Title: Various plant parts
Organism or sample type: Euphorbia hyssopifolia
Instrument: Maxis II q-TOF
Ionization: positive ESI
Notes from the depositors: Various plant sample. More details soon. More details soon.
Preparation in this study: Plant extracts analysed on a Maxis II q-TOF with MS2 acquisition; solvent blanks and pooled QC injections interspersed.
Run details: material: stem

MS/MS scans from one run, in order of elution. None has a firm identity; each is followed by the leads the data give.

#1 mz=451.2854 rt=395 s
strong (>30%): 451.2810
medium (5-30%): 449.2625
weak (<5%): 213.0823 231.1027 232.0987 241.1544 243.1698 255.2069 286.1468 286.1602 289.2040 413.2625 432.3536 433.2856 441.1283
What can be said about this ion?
Tentative composition C27H40NaO4+. Another ion of the same compound would help confirm this.

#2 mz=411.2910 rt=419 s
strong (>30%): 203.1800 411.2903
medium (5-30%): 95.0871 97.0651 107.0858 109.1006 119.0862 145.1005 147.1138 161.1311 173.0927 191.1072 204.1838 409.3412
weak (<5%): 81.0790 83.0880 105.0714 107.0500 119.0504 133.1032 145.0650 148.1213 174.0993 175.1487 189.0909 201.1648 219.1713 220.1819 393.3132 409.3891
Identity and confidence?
Tentative composition C27H39O3+. Confidence 0.63.
Assigned peaks: m/z 411.2903 precursor | m/z 203.1800 C15H23+ | m/z 191.1072 C12H15O2+ | m/z 175.1487 C13H19+ | m/z 145.1005 C11H13+ | m/z 145.0650 C10H9O+ | m/z 119.0862 C9H11+ | m/z 109.1006 C8H13+ | m/z 107.0858 C8H11+ | m/z 97.0651 C6H9O+

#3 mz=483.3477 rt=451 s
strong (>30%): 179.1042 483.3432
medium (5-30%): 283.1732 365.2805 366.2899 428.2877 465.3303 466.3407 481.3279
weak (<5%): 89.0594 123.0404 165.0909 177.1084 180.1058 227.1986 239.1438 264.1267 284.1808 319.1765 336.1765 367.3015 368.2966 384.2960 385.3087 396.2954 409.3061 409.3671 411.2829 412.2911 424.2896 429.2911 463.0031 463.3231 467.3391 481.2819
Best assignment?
Ion C29H48NaO4+, likely [M+Na]+ of C29H48O4; structure open. Another ion of the same compound would help confirm this. Confidence 0.77.
Assigned peaks: m/z 483.3432 precursor | m/z 466.3407 C29H47NaO3+• | m/z 366.2899 C24H39NaO+• | m/z 365.2805 C24H38NaO+ | m/z 179.1042 C9H16NaO2+ | m/z 165.0909 C10H13O2+

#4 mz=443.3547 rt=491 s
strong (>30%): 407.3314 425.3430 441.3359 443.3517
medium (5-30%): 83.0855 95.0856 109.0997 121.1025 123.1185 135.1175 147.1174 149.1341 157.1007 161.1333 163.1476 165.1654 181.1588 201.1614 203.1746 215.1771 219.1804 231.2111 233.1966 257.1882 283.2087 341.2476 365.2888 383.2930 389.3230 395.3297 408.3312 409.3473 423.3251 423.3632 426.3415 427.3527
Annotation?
Ion C29H47O3+, likely [M+H]+ of C29H46O3; structure open. Confidence 0.89.
Assigned peaks: m/z 443.3517 precursor | m/z 425.3430 C29H45O2+ | m/z 407.3314 C29H43O+ | m/z 395.3297 C28H43O+ | m/z 341.2476 C23H33O2+ | m/z 231.2111 C17H27+ | m/z 181.1588 C12H21O+ | m/z 163.1476 C12H19+ | m/z 161.1333 C12H17+ | m/z 157.1007 C12H13+ | m/z 135.1175 C10H15+ | m/z 95.0856 C7H11+ | m/z 83.0855 C6H11+

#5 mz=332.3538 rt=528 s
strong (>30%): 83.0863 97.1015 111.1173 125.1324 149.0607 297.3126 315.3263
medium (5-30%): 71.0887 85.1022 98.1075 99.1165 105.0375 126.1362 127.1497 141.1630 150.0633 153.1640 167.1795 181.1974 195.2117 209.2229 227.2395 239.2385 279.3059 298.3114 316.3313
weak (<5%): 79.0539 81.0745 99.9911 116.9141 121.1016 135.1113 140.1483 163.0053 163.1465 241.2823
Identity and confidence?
Tentative composition C20H46NO2+. Confidence 0.51.
Assigned peaks: m/z 315.3263 C20H43O2+ | m/z 298.3114 C19H40NO+ | m/z 279.3059 C20H39+ | m/z 167.1795 C12H23+ | m/z 153.1640 C11H21+ | m/z 141.1630 C10H21+ | m/z 125.1324 C9H17+ | m/z 111.1173 C8H15+ | m/z 99.1165 C7H15+ | m/z 97.1015 C7H13+ | m/z 85.1022 C6H13+ | m/z 83.0863 C6H11+

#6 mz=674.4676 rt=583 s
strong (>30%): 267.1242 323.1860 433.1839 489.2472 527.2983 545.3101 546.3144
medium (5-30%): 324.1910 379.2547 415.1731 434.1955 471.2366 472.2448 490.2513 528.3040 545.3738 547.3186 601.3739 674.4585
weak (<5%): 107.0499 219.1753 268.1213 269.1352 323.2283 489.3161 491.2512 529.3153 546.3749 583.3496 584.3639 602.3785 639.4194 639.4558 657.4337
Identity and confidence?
[M+NH4]+ of C39H60O8; a weak lead is CC(C)(C)c1cc(CCC(=O)OCC(CO)(CO)COC(=O)CCc2cc(C(C)(C)C)c(O)c(C(C)(C)C)c2)cc(C(C)(C)C)c1O or something close to it. Class: Benzene and substituted derivatives. Confidence 0.52.
Assigned peaks: m/z 674.4585 precursor | m/z 657.4337 C39H61O8+ | m/z 601.3739 C35H53O8+ | m/z 545.3101 C31H45O8+ | m/z 489.2472 C27H37O8+ | m/z 323.1860 C18H27O5+ | m/z 267.1242 C14H19O5+ | m/z 219.1753 C15H23O+
Possible structures for C39H60O8 [M+NH4]+ (probability): CC(C)(C)c1cc(CCC(=O)OCC(CO)(CO)COC(=O)CCc2cc(C(C)(C)C)c(O)c(C(C)(C)C)c2)cc(C(C)(C)C)c1O 0.43 | something else 0.57

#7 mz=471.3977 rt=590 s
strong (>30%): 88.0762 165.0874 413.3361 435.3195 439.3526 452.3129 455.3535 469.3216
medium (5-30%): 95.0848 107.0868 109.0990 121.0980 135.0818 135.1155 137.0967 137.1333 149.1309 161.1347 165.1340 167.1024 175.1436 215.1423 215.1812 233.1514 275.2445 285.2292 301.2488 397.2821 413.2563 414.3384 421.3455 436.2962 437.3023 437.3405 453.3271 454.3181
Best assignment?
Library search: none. No formula scored well. Low-mass fragments fit 137.1333 C10H17+, 137.0967 C9H13O+, 88.0762 C4H10NO+.

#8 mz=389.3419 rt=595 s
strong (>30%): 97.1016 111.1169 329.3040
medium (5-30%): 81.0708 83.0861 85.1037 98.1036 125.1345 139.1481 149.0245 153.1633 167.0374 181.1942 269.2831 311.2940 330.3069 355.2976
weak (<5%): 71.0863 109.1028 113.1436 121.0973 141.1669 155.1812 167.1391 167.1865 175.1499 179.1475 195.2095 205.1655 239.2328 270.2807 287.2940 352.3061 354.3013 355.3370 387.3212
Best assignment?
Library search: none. Ranked ion formulas (unconfirmed): C21H45N2O4+ (68% of fragment height). Low-mass fragments fit 153.1633 C11H21+, 139.1481 C10H19+, 111.1169 C8H15+, 97.1016 C7H13+, 83.0861 C6H11+.
